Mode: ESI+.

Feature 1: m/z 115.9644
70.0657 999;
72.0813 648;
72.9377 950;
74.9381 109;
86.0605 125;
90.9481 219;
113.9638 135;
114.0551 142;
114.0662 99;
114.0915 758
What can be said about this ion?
No annotation. Eluted at 1.1 min.

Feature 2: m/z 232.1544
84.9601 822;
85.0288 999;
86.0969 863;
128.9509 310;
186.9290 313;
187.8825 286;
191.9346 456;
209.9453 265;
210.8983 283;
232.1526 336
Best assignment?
Tentative composition C11H22NO4+. Some main peaks are unassigned, so the spectrum may be mixed. Eluted at 1.2 min.

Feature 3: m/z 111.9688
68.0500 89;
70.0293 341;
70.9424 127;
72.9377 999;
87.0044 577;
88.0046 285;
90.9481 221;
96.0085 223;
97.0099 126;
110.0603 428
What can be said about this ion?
Unknown. Eluted at 1.2 min.

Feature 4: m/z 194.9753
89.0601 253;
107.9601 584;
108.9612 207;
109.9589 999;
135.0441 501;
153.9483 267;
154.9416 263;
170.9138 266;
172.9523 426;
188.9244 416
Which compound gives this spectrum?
Likely inorganic or metal-containing ion. Eluted at 1.2 min.

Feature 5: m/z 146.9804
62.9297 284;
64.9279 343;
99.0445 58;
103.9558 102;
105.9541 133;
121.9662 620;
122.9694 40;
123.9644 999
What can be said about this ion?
Likely inorganic or metal-containing ion. Eluted at 1.3 min.

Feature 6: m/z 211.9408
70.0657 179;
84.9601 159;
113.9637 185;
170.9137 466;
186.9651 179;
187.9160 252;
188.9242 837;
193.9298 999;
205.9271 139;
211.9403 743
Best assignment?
Losses from the precursor: H2O to 193.9298, H3PO4 to 113.9637. Eluted at 1.3 min.

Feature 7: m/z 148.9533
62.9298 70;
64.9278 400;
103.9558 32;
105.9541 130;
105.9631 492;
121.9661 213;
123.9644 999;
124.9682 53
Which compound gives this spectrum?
Likely inorganic or metal-containing ion. Eluted at 1.3 min.

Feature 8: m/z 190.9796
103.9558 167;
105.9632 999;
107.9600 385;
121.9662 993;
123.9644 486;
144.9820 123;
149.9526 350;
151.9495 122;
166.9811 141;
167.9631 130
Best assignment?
Likely inorganic or metal-containing ion. Eluted at 1.4 min.

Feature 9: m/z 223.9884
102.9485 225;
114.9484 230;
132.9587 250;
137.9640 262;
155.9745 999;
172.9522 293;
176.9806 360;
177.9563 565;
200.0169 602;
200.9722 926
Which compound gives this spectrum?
Likely inorganic or metal-containing ion. Eluted at 1.4 min.

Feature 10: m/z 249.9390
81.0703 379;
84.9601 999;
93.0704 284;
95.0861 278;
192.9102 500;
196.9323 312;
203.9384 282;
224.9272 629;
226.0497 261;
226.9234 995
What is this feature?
No annotation. Eluted at 1.4 min.

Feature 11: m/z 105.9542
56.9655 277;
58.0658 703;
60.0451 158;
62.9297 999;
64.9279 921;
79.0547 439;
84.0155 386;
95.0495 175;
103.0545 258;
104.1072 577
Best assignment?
Not annotated. Eluted at 1.5 min.

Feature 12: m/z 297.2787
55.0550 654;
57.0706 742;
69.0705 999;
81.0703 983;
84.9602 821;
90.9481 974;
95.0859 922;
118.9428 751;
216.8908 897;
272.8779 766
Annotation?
Small ions: 95.0859 C7H11+, 81.0703 C6H9+, 69.0705 C5H9+, 57.0706 C4H9+, 55.0550 C4H7+. Eluted at 1.6 min.

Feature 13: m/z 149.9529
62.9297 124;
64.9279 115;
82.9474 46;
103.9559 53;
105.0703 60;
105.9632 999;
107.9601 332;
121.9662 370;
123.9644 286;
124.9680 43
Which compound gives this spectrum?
Losses from the precursor: CO2 to 105.9632. Eluted at 1.6 min.

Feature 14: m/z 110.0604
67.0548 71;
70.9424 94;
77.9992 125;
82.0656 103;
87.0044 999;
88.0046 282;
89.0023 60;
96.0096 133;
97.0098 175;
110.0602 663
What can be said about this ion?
Likely formula C6H7NO ([M+H]+, ion C6H8NO+). Some main peaks are unassigned, so the spectrum may be mixed. Eluted at 1.6 min.

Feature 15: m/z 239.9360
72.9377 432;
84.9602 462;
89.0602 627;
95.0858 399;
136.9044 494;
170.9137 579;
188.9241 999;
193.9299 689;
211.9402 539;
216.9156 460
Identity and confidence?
Likely inorganic or metal-containing ion. Eluted at 1.6 min.

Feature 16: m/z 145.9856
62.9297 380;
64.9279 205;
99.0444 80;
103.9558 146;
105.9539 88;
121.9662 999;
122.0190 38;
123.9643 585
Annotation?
Likely inorganic or metal-containing ion. Eluted at 1.6 min.

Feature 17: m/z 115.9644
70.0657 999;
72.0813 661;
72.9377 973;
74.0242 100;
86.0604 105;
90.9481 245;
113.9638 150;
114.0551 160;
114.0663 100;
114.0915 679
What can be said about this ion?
Unassigned. Eluted at 1.6 min.

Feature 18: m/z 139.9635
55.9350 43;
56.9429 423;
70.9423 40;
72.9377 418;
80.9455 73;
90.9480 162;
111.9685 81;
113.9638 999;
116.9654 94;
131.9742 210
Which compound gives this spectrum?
Likely inorganic or metal-containing ion. Eluted at 1.6 min.

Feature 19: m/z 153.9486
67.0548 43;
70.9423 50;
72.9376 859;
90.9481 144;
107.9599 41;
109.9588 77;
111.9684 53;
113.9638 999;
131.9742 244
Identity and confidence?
Likely inorganic or metal-containing ion. Eluted at 1.6 min.

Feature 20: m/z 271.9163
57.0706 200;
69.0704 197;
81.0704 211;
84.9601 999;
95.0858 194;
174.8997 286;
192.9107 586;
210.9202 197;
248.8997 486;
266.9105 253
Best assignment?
Likely inorganic or metal-containing ion. Eluted at 1.7 min.

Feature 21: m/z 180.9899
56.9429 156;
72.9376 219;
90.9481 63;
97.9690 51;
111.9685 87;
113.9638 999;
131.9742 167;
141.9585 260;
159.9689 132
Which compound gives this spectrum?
Likely inorganic or metal-containing ion. Eluted at 1.7 min.

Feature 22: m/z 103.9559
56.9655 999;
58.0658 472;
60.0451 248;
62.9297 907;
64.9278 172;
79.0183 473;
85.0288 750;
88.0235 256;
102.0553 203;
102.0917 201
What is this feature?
Not annotated. Eluted at 1.7 min.

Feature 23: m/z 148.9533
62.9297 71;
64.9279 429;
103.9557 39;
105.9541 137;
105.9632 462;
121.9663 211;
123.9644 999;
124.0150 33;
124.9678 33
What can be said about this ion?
Likely inorganic or metal-containing ion. Eluted at 1.7 min.

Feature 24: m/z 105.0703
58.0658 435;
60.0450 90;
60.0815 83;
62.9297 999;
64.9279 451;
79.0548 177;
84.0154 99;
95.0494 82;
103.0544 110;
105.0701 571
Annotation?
Tentative composition C8H9+. Possibly formed in the source. Some main peaks are unassigned, so the spectrum may be mixed. Eluted at 1.7 min.

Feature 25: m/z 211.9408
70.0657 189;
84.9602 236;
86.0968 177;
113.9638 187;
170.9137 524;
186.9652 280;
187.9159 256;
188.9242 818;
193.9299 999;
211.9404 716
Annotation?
Losses from the precursor: H2O to 193.9299, H3PO4 to 113.9638. Eluted at 1.7 min.

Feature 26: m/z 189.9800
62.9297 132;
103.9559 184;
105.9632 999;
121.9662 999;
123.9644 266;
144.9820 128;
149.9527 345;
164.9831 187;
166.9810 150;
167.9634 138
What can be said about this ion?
Likely inorganic or metal-containing ion. Eluted at 1.7 min.

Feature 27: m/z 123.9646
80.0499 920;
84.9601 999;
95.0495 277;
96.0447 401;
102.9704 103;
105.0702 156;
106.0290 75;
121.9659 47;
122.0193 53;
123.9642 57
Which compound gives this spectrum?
No annotation. Eluted at 1.8 min.

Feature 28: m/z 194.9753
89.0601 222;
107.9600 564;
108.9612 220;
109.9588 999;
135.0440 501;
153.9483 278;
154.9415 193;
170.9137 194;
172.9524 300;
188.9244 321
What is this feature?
Likely inorganic or metal-containing ion. Eluted at 1.8 min.

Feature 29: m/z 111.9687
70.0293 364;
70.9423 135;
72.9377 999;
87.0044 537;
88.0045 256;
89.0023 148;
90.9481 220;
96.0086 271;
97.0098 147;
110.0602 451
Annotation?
Not annotated. Eluted at 1.8 min.

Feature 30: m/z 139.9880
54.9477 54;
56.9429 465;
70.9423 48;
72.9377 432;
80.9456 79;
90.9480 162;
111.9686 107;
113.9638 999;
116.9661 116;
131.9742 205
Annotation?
Likely inorganic or metal-containing ion. Eluted at 1.8 min.

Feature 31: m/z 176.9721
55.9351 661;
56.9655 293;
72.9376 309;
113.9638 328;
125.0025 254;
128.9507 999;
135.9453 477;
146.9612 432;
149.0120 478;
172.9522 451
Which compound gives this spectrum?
Likely inorganic or metal-containing ion. Eluted at 1.8 min.

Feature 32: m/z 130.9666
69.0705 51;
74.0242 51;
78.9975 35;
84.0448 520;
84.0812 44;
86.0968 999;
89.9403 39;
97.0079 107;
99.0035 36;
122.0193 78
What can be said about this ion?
Not annotated. Eluted at 1.8 min.

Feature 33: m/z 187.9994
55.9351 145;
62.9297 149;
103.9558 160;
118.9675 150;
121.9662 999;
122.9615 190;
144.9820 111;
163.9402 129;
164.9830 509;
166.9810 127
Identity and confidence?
Likely inorganic or metal-containing ion. Eluted at 1.8 min.

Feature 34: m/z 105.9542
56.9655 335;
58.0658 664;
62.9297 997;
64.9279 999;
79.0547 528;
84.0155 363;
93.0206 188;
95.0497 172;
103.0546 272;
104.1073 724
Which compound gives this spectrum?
No annotation. Eluted at 1.8 min.

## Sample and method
Mass spectrometer: Q Exactive Plus
Run type: pooled QC
Method: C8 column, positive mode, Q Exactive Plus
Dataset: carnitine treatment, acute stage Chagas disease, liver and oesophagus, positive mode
